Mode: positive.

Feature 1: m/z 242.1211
106.065,100 [C7H8N+ (loss of C5H12O2S)]
242.122,19 [C12H20NO2S+ (precursor)]
108.085,16
196.081,11
150.031,9
150.067,6
178.063,6
196.118,5
78.983,5
93.058,5
106.127,5
214.088,4
168.053,4
82.061,4
214.116,4
178.126,3
65.909,3
53.935,3
Interpretation: Ion C12H20NO2S+, likely [M+H]+ of C12H19NO2S; structure open. This scan alone may not settle the call. (p = 0.78). tR 791 s.

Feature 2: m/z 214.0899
106.065,100 [C7H8N+ (loss of C3H8O2S)]
168.044,32
81.069,28 [C6H9+ (loss of C4H7NO2S)]
108.046,26
134.088,20
109.010,15 [C6H5S+ (loss of C4H11NO2)]
130.032,14 [C5H8NOS+ (loss of C5H8O)]
131.067,13
92.051,13
177.857,12
105.034,11 [C7H5O+ (loss of C3H11NOS)]
93.058,11 [C6H7N+•]
131.905,11
154.818,11
134.128,9
186.057,8 [C8H12NO2S+ (loss of C2H4)]
214.092,7
130.975,7
95.933,6
106.120,6
Interpretation: Ion formula probably C10H16NO2S+. (p = 0.55). tR 791 s.

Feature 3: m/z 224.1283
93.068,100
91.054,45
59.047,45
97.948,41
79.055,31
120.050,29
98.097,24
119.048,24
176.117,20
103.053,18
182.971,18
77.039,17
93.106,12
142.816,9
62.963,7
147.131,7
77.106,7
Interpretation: Ion formula C12H18NO3+; adduct and structure open. Much of the strong signal is not assigned to this ion. tR 795 s.

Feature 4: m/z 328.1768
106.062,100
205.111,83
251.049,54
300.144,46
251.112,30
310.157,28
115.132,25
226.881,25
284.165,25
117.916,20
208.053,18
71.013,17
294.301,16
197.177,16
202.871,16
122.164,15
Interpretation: Losses from the precursor: C2H4 to 300.144. Low-mass fragments fit 71.013 C3H3O2+. tR 802 s.

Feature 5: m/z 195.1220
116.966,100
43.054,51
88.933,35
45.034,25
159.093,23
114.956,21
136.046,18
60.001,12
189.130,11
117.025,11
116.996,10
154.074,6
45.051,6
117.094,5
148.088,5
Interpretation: Low-mass fragments fit 45.034 C2H5O+, 43.054 C3H7+. tR 810 s.

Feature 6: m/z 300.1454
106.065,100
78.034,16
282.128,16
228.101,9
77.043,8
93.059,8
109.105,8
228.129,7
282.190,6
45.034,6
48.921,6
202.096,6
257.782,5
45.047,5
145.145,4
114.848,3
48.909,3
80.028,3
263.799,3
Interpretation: Low-mass fragments fit 106.065 C7H8N+, 78.034 C5H4N+. Formula candidates: C14H22NO6+, score 0.09. tR 815 s.

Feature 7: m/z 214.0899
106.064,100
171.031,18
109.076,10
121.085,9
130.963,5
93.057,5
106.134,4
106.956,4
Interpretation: Ion formula C10H16NO2S+; adduct and structure open. This scan alone may not settle the call. tR 816 s.

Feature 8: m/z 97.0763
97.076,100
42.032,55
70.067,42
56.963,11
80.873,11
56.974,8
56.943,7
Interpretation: Ion formula C5H9N2+; adduct and structure open. This scan alone may not settle the call. Much of the strong signal is not assigned to this ion. tR 825 s.

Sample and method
Organism: Mus musculus
Study design: Stool and cecal contents from mice were compared across groups: germ free controls, mice humanized with microbiota from an alcoholic cirrhosis donor, and those also treated with Lactobacillus rhamnosus GG. The study asks how alcohol-associated microbiota and LGG affect gut metabolism.
Sample metadata: method: Q-TOF positive mode, MS/MS, CSH column
Project: Metabolomics Workbench ST000321 - GNPS - Effects of LGG on current drinkers gut metabolism
